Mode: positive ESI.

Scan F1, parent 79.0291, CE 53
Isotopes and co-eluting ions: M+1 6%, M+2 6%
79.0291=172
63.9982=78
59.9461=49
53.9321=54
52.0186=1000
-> C4H3N2+; most likely C4H2N2 as [M+H]+. No structure assigned. Eluted at 7.2 min.
Fragment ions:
- 52.0186 C3H2N+ (HCN lost)
- 79.0291 C4H3N2+ (precursor)

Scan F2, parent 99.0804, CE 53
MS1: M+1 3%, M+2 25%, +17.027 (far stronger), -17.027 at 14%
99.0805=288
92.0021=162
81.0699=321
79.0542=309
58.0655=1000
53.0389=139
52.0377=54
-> C6H11O+; most likely C6H10O as [M+H]+. No structure assigned. Eluted at 7.2 min.

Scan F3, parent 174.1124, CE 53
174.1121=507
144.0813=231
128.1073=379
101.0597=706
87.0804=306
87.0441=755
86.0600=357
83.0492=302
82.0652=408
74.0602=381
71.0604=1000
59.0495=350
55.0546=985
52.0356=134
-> The ion is C8H16NO3+. The spectrum may be mixed. Eluted at 7.2 min.
Fragment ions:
- 55.0546 C4H7+
- 59.0495 C3H7O+
- 74.0602 C3H8NO+
- 82.0652 C5H8N+ (C3H8O3 lost)
- 83.0492 C5H7O+ (C3H9NO2 lost)
- 86.0600 C4H8NO+ (C4H8O2 lost)
- 87.0441 C4H7O2+ (C4H9NO lost)
- 87.0804 C5H11O+ (C3H5NO2 lost)
- 101.0597 C5H9O2+ (C3H7NO lost)
- 128.1073 C7H14NO+ (CH2O2 lost)
- 174.1121 C8H16NO3+ (precursor)

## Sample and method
Acquired on: Thermo Q Exactive Orbitrap
Sample metadata: run type: pooled QC; chromatography: HILIC; Merck SeQuant ZIC-HILIC (150 x 2.1 mm, 5 µm); material: Duodenum; treatment group: Quality Control
Project: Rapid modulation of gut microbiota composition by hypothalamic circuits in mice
